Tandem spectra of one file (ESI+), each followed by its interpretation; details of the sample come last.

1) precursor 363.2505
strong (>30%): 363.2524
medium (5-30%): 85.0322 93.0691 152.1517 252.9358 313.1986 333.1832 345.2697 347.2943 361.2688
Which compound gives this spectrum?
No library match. Formula: undetermined. Low-mass fragments fit 93.0691 C7H9+. Observed at 407 s.

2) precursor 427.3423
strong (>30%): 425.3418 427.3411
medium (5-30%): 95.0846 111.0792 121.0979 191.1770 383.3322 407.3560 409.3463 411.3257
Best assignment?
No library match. Formula: undetermined. Low-mass fragments fit 95.0846 C7H11+. Observed at 450 s.

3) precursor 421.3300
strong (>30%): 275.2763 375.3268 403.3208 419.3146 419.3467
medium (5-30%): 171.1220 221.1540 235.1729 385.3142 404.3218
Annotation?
Tentative composition C26H45O4+. Observed at 449 s.

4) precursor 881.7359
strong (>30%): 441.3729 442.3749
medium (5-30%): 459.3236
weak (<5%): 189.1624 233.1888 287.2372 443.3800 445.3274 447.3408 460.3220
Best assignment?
Tentative composition C60H97O4+. (p = 0.79). Observed at 472 s.
Peak assignments: 459.3236 C32H43O2+ | 441.3729 C30H49O2+

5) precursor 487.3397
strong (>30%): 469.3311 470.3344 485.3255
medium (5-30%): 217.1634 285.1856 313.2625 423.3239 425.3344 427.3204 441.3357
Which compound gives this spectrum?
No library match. Formula: undetermined. Neutral losses: CH2O2 + H2O to 423.3239. Observed at 405 s.

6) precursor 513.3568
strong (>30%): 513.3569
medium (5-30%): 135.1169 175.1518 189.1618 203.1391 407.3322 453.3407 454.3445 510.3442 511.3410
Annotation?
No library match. Formula: undetermined. Low-mass fragments fit 135.1169 C10H15+. Observed at 396 s.

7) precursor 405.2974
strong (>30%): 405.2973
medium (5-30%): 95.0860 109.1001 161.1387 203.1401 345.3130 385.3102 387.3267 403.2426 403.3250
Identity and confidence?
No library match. Formula: undetermined. Low-mass fragments fit 161.1387 C6H17N4O+, 95.0860 C7H11+. Observed at 458 s.

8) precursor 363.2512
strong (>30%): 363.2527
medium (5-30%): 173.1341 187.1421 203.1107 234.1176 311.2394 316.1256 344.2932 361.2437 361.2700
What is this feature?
Tentative composition C22H35O4+. A better scan would help confirm this. Observed at 377 s.

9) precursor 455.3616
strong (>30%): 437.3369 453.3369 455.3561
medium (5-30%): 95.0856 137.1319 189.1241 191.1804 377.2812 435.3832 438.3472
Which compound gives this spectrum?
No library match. Formula: undetermined. Low-mass fragments fit 137.1319 C10H17+, 95.0856 C7H11+. Observed at 460 s.

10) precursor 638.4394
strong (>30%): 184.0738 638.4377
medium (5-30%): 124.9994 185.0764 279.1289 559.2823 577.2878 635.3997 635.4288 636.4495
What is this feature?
Tentatively the lipid PS O-26:0 (C32H64NO9P, [M+H]+). (p = 0.58). Observed at 401 s.
Peak assignments: 638.4377 C32H65NO9P+ (precursor) | 184.0738 C5H15NO4P+ | 124.9994 C2H6O4P+

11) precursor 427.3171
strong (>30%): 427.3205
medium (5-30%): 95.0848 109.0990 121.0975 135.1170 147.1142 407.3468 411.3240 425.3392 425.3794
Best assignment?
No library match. Formula: undetermined. Low-mass fragments fit 135.1170 C10H15+, 95.0848 C7H11+. Observed at 458 s.

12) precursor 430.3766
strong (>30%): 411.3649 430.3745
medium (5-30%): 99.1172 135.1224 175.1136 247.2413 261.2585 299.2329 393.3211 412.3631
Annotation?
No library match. Formula: undetermined. Low-mass fragments fit 99.1172 C7H15+. Observed at 521 s.

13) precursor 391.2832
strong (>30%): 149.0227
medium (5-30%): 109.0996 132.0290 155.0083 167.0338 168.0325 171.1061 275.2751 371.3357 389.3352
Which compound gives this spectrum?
Likely formula C24H38O4 ([M+H]+, ion C24H39O4+). (p = 0.84). Observed at 490 s.
Peak assignments: 167.0338 C8H7O4+ | 149.0227 C8H5O3+

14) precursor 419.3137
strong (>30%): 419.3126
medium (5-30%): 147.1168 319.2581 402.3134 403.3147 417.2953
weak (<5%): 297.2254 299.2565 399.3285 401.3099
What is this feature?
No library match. Formula: undetermined. Low-mass fragments fit 147.1168 C11H15+. Observed at 422 s.

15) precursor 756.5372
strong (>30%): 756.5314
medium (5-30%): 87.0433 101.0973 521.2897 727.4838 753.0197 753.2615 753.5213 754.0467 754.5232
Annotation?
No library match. Formula: undetermined. Low-mass fragments fit 87.0433 C4H7O2+. Observed at 558 s.

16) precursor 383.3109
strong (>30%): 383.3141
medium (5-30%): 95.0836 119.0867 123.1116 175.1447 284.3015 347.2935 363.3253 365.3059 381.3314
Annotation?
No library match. Formula: undetermined. Observed at 449 s.

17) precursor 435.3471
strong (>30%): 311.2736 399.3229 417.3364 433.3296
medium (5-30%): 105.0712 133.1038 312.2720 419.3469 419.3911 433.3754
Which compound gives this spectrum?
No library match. Formula: undetermined. Neutral losses: H2O to 417.3364. Observed at 451 s.

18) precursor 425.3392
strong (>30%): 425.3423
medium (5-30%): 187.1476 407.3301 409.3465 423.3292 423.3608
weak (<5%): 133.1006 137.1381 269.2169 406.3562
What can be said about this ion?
Ion formula C29H45O2+; adduct and structure open. A better scan would help confirm this. Observed at 471 s.

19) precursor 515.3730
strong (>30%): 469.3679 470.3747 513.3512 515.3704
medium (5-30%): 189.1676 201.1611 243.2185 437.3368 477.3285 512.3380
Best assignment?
Likely formula C32H50O5 ([M+H]+, ion C32H51O5+). Observed at 431 s.

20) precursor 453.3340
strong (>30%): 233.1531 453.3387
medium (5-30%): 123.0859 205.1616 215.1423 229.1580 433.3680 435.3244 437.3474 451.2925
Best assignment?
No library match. Formula: undetermined. Observed at 411 s.

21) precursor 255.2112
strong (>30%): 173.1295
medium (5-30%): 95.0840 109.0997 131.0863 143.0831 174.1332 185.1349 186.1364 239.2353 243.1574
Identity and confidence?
Tentative composition C19H27+. A better scan would help confirm this. Some main peaks are unassigned, so the spectrum may be mixed. Observed at 379 s.

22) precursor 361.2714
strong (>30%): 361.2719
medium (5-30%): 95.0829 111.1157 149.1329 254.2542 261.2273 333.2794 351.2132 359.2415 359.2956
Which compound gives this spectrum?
Tentative composition C21H38NaO3+. Another ion of the same compound would help confirm this. Observed at 417 s.

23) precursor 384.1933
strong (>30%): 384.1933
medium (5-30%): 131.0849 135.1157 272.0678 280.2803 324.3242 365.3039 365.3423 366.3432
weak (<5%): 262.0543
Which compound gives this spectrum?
Ion formula C24H27NNaO2+; adduct and structure open. Another ion of the same compound would help confirm this. Observed at 425 s.

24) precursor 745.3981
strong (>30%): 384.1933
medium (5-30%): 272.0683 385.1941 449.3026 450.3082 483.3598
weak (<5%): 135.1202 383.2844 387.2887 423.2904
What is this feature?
Ion formula C48H54N2NaO4+; adduct and structure open. A better scan would help confirm this. (p = 0.91). Observed at 426 s.
Peak assignments: 423.2904 C28H39O3+ | 387.2887 C25H39O3+ | 384.1933 C24H27NNaO2+ | 272.0683 C16H11NNaO2+

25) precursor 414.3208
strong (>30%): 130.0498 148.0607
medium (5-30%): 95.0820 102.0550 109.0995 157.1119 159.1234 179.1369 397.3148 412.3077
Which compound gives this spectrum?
Likely Glu-C18:0, CCCCCCCCCCCCCCCCCC(=O)NC(CCC(=O)O)C(=O)O or a close isomer (C23H43NO5, [M+H]+). Likely class: Carboxylic acids and derivatives. (p = 0.75). Observed at 415 s.
Peak assignments: 148.0607 C5H10NO4+ | 130.0498 C5H8NO3+ | 102.0550 C4H8NO2+
Candidates for C23H43NO5 [M+H]+, with the chance of each: 0.43 Glu-C18:0, CCCCCCCCCCCCCCCCCC(=O)NC(CCC(=O)O)C(=O)O | 0.57 something else

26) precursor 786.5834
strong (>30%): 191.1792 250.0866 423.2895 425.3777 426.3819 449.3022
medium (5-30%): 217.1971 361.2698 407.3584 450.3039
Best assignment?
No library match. Formula: undetermined. Observed at 426 s.

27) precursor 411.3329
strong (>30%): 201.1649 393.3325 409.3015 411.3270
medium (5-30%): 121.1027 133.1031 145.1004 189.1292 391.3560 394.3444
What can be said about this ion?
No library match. Formula: undetermined. Low-mass fragments fit 145.1004 C11H13+. Observed at 438 s.

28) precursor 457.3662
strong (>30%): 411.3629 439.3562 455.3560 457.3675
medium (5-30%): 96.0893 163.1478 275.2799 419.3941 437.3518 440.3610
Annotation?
Ion formula C30H49O3+; adduct and structure open. Observed at 475 s.

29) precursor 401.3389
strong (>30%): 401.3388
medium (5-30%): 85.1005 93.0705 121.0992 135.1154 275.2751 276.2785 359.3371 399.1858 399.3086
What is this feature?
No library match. Formula: undetermined. Low-mass fragments fit 85.1005 C6H13+. Observed at 503 s.

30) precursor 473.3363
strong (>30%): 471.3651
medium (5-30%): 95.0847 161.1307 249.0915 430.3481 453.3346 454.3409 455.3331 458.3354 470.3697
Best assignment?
Tentative composition C24H51NaO5P+. A better scan would help confirm this. Some main peaks are unassigned, so the spectrum may be mixed. Observed at 449 s.

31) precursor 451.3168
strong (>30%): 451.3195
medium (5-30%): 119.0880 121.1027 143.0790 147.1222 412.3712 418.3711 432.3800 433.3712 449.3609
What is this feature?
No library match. Formula: undetermined. Observed at 440 s.
